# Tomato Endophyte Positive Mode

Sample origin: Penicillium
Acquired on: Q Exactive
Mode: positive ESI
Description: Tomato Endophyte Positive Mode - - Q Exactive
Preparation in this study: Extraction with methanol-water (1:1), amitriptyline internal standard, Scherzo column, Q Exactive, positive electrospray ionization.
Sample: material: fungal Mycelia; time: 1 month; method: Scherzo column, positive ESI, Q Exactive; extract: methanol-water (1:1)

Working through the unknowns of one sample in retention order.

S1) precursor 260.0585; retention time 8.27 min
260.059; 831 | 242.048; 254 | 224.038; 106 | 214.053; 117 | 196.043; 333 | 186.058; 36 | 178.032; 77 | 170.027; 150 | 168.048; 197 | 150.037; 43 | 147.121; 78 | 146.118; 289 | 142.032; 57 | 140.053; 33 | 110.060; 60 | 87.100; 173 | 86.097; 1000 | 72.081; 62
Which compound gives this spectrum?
Likely formula C10H13NO5S ([M+H]+, ion C10H14NO5S+).

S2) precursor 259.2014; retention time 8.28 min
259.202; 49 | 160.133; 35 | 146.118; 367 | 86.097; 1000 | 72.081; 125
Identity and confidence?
[M+H]+ of C13H26N2O3; a weak lead is Leu-leu-ome, COC(=O)C(CC(C)C)NC(=O)C(N)CC(C)C or something close to it. Class: Carboxylic acids and derivatives.
Assigned peaks: 259.202 = C13H27N2O3+ (precursor) | 146.118 = C7H16NO2+ | 86.097 = C5H12N+ | 72.081 = C4H10N+
Structure candidates for C13H26N2O3 [M+H]+, most likely first: 0.52 Leu-leu-ome, COC(=O)C(CC(C)C)NC(=O)C(N)CC(C)C | 0.48 something else

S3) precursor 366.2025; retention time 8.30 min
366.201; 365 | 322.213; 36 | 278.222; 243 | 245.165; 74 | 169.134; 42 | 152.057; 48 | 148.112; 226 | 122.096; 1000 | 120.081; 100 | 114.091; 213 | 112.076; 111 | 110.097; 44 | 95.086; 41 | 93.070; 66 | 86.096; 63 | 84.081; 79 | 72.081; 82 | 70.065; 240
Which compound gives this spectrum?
Ion formula probably C18H28N3O5+.
Assigned peaks: 366.201 = C18H28N3O5+ (precursor) | 278.222 = C16H28N3O+ | 245.165 = C15H21N2O+ | 169.134 = C9H17N2O+ | 148.112 = C10H14N+ | 122.096 = C8H12N+ | 120.081 = C8H10N+ | 114.091 = C6H12NO+ | 112.076 = C6H10NO+ | 110.097 = C7H12N+ | 95.086 = C7H11+ | 93.070 = C7H9+ | 86.096 = C5H12N+ | 84.081 = C5H10N+ | 72.081 = C4H10N+ | 70.065 = C4H8N+

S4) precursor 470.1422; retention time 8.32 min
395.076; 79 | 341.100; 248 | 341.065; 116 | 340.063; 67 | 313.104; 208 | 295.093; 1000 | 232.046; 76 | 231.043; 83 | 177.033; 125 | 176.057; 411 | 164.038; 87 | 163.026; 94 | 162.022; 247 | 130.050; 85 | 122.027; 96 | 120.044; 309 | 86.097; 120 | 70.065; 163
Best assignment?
Likely formula C20H19N7O7 ([M+H]+, ion C20H20N7O7+). Class: Carboxylic acids and derivatives.
Assigned peaks: 341.100 = C15H13N6O4+ | 340.063 = C10H10N7O7+ | 232.046 = C9H6N5O3+ | 176.057 = C7H6N5O+ | 130.050 = C5H8NO3+ | 120.044 = C7H6NO+ | 86.097 = C5H12N+ | 70.065 = C4H8N+
Structure candidates for C20H19N7O7 [M+H]+, most likely first: 0.14 N=c1nc(O)c2nc(CN(C=O)c3ccc(C(=O)NC(CCC(=O)O)C(=O)O)cc3)cnc2[nH]1 | 0.07 Nc1nc2ncc(CNc3ccc(C(=O)N(C=O)C(CCC(=O)O)C(=O)O)cc3)nc2c(=O)[nH]1 | 0.06 Nc1nc2ncc(CNc3ccc(C(=O)NC(CC(C=O)C(=O)O)C(=O)O)cc3)nc2c(=O)[nH]1 | 0.05 Nc1nc2ncc(CNc3ccc(C(=O)NC(CCC(=O)OC=O)C(=O)O)cc3)nc2c(=O)[nH]1 | 0.68 something else

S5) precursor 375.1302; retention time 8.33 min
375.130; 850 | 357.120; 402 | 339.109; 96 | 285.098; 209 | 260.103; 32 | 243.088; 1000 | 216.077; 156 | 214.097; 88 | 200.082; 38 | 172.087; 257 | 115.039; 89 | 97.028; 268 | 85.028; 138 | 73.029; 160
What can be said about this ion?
Likely formula C17H18N4O6 ([M+H]+, ion C17H19N4O6+). Class: Pteridines and derivatives.
Assigned peaks: 375.130 = C17H19N4O6+ (precursor) | 357.120 = C17H17N4O5+ | 339.109 = C17H15N4O4+ | 285.098 = C14H13N4O3+ | 243.088 = C12H11N4O2+ | 216.077 = C11H10N3O2+ | 214.097 = C12H12N3O+ | 172.087 = C10H10N3+ | 115.039 = C5H7O3+ | 97.028 = C5H5O2+ | 85.028 = C4H5O2+ | 73.029 = C3H5O2+
Structure candidates for C17H18N4O6 [M+H]+, most likely first: 0.30 Vitamin B2 aldehyde, Cc1cc2nc3c(=O)[nH]c(=O)nc-3n(CC(O)C(O)C(O)C=O)c2cc1C | 0.14 Cc1cc2nc3c(=O)[nH]c(=O)nc-3n(CC3OC(O)C(O)C3O)c2cc1C | 0.56 something else

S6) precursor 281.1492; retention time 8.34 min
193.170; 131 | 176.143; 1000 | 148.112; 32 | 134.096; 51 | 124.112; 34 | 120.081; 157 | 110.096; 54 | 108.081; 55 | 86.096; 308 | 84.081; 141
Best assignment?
Formula candidates: C14H21N2O4+ 0.80. If right, neutral C14H20N2O4, [M+H]+. Assuming C14H21N2O4+: peaks explained: 193.170 C12H21N2+, 176.143 C12H18N+, 134.096 C9H12N+, 120.081 C8H10N+, 110.096 C7H12N+, 108.081 C7H10N+, 86.096 C5H12N+, 84.081 C5H10N+. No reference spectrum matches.

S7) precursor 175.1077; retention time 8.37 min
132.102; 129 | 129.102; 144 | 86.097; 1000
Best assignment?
[M+H]+ of C7H14N2O3; a weak lead is 2-(carbamoylamino)-3-methylpentanoic acid, CCC(C)C(NC(N)=O)C(=O)O or something close to it. Class: Carboxylic acids and derivatives.
Assigned peaks: 132.102 = C6H14NO2+ | 129.102 = C6H13N2O+ | 86.097 = C5H12N+
Structure candidates for C7H14N2O3 [M+H]+, most likely first: 0.40 2-(carbamoylamino)-3-methylpentanoic acid, CCC(C)C(NC(N)=O)C(=O)O | 0.04 CC(C)CC(NC(N)=O)C(=O)O | 0.56 something else

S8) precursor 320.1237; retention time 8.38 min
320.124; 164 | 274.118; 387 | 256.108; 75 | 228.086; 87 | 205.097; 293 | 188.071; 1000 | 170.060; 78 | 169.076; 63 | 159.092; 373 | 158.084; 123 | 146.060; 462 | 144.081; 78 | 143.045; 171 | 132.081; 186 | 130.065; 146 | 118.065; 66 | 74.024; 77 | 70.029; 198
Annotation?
[M+H]+ of C15H17N3O5; a weak lead is NC(CC(=O)NC(Cc1c[nH]c2ccccc12)C(=O)O)C(=O)O or something close to it. Class: Carboxylic acids and derivatives.
Assigned peaks: 320.124 = C15H18N3O5+ (precursor) | 274.118 = C14H16N3O3+ | 256.108 = C14H14N3O2+ | 228.086 = C10H14NO5+ | 205.097 = C11H13N2O2+ | 188.071 = C11H10NO2+ | 170.060 = C11H8NO+ | 169.076 = C11H9N2+ | 159.092 = C10H11N2+ | 158.084 = C10H10N2+• | 146.060 = C9H8NO+ | 144.081 = C10H10N+ | 143.045 = C5H7N2O3+ | 132.081 = C9H10N+ | 130.065 = C9H8N+ | 118.065 = C8H8N+ | 74.024 = C2H4NO2+ | 70.029 = C3H4NO+
Structure candidates for C15H17N3O5 [M+H]+, most likely first: 0.40 NC(CC(=O)NC(Cc1c[nH]c2ccccc12)C(=O)O)C(=O)O | 0.21 aspartyltryptophan, NC(CC(=O)O)C(=O)NC(Cc1c[nH]c2ccccc12)C(=O)O | 0.39 something else

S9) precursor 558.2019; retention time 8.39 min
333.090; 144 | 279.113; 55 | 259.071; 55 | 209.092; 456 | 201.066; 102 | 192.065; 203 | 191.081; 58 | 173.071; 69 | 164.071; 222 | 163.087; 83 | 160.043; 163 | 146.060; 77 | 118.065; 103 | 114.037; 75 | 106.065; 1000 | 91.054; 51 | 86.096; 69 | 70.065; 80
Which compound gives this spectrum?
Likely formula C26H31N5O7S ([M+H]+, ion C26H32N5O7S+).
Assigned peaks: 209.092 = C10H13N2O3+ | 192.065 = C10H10NO3+ | 191.081 = C10H11N2O2+ | 173.071 = C10H9N2O+ | 164.071 = C9H10NO2+ | 163.087 = C9H11N2O+ | 160.043 = C6H10NO2S+ | 146.060 = C9H8NO+ | 118.065 = C8H8N+ | 114.037 = C5H8NS+ | 106.065 = C7H8N+ | 91.054 = C7H7+ | 86.096 = C5H12N+ | 70.065 = C4H8N+
Structure candidates for C26H31N5O7S [M+H]+, most likely first: 0.20 CC1(C)SC(C(NC(=O)C(N)c2ccccc2)C(=O)NC(C(=O)NCC(=O)O)c2ccccc2)NC1C(=O)O (in silico) | 0.80 something else

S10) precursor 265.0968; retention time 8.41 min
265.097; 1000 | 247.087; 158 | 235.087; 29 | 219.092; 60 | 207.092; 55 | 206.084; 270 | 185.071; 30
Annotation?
Likely Perlolyrine, OCc1ccc(-c2nccc3c2[nH]c2ccccc23)o1 (C16H12N2O2, [M+H]+).
Assigned peaks: 265.097 = C16H13N2O2+ (precursor) | 247.087 = C16H11N2O+ | 235.087 = C15H11N2O+ | 219.092 = C15H11N2+ | 207.092 = C14H11N2+ | 206.084 = C14H10N2+• | 185.071 = C11H9N2O+
Structure candidates for C16H12N2O2 [M+H]+, most likely first: 0.74 Perlolyrine, OCc1ccc(-c2nccc3c2[nH]c2ccccc23)o1 | 0.26 something else

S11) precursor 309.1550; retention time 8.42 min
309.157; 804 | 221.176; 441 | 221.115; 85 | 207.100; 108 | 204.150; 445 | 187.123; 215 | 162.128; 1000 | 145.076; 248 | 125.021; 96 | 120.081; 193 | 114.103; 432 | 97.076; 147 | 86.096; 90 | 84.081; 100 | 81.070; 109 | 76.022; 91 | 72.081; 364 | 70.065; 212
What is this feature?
Small ions: 145.076 C9H9N2+, 120.081 C8H10N+, 114.103 C5H12N3+, 97.076 C5H9N2+, 86.096 C5H12N+, 84.081 C5H10N+, 81.070 C6H9+, 72.081 C4H10N+, 70.065 C4H8N+. Formula candidates: C14H21N4O4+ 0.16. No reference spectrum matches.

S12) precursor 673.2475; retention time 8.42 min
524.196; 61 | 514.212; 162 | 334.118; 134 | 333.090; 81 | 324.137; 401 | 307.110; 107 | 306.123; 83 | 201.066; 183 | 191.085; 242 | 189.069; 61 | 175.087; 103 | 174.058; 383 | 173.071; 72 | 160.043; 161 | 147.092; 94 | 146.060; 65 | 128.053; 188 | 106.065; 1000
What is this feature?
[M+H]+ of C31H40N6O7S2; a weak lead is CC1(C)SC(CNC(=O)C(NC(=O)C(NC(=O)C(N)c2ccccc2)C2NC(C(=O)O)C(C)(C)S2)c2ccccc2)NC1C(=O)O or something close to it. Class: Carboxylic acids and derivatives.
Assigned peaks: 324.137 = C15H22N3O3S+ | 175.087 = C10H11N2O+ | 174.058 = C7H12NO2S+ | 173.071 = C10H9N2O+ | 160.043 = C6H10NO2S+ | 147.092 = C9H11N2+ | 146.060 = C9H8NO+ | 128.053 = C6H10NS+ | 106.065 = C7H8N+
Structure candidates for C31H40N6O7S2 [M+H]+, most likely first: 0.41 CC1(C)SC(CNC(=O)C(NC(=O)C(NC(=O)C(N)c2ccccc2)C2NC(C(=O)O)C(C)(C)S2)c2ccccc2)NC1C(=O)O | 0.59 something else

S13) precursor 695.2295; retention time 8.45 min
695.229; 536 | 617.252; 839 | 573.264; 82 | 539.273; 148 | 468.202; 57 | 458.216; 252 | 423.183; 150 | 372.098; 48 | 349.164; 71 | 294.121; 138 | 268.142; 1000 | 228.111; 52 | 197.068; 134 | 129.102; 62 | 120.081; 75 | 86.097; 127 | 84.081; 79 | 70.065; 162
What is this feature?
Likely formula C31H40N6O7S2 ([M+Na]+, ion C31H40N6NaO7S2+).
Assigned peaks: 695.229 = C31H40N6NaO7S2+ (precursor) | 617.252 = C30H38N6NaO5S+ | 573.264 = C29H38N6NaO3S+ | 268.142 = C14H19N3NaO+ | 228.111 = C11H15N3NaO+ | 197.068 = C10H10N2NaO+ | 129.102 = C6H13N2O+ | 120.081 = C8H10N+ | 86.097 = C5H12N+ | 84.081 = C5H10N+ | 70.065 = C4H8N+
Structure candidates for C31H40N6O7S2 [M+Na]+, most likely first: 0.48 CC1(C)SC(CNC(=O)C(NC(=O)C(NC(=O)C(N)c2ccccc2)C2NC(C(=O)O)C(C)(C)S2)c2ccccc2)NC1C(=O)O | 0.07 CN(C(=O)C(NC(=O)C(NC(=O)C(N)c1ccccc1)C1NC(C(=O)O)C(C)(C)S1)c1ccccc1)C1NC(C(=O)O)C(C)(C)S1 | 0.45 something else

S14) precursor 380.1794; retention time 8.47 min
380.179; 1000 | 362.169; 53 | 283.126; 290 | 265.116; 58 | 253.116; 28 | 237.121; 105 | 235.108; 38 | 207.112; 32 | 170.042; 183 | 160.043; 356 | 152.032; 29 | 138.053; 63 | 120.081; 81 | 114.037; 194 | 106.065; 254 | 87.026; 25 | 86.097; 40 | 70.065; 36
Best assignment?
Likely formula C16H27N3O6 ([M+Na]+, ion C16H27N3NaO6+).
Assigned peaks: 380.179 = C16H27N3NaO6+ (precursor) | 362.169 = C16H25N3NaO5+ | 283.126 = C11H20N2NaO5+ | 265.116 = C11H18N2NaO4+ | 253.116 = C10H18N2NaO4+ | 237.121 = C10H18N2NaO3+ | 235.108 = C12H15N2O3+ | 207.112 = C11H15N2O2+ | 170.042 = C5H9NNaO4+ | 152.032 = C5H7NNaO3+ | 138.053 = C5H9NNaO2+ | 120.081 = C8H10N+ | 106.065 = C7H8N+ | 86.097 = C5H12N+ | 70.065 = C4H8N+

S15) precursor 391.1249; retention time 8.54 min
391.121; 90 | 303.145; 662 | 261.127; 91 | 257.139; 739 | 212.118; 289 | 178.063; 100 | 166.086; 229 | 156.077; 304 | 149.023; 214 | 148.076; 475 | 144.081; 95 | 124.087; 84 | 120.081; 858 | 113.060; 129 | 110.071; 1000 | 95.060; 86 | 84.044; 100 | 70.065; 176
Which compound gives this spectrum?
Formula candidates: C17H19N4O7+ 0.80. If right, neutral C17H18N4O7, [M+H]+. Assuming C17H19N4O7+: peaks explained: 303.145 C15H19N4O3+, 257.139 C14H17N4O+, 212.118 C13H14N3+, 166.086 C9H12NO2+, 156.077 C6H10N3O2+, 149.023 C8H5O3+, 148.076 C9H10NO+, 144.081 C10H10N+, 124.087 C6H10N3+, 120.081 C8H10N+, 113.060 C6H9O2+, 110.071 C5H8N3+, 95.060 C5H7N2+, 84.044 C4H6NO+, 70.065 C4H8N+. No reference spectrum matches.
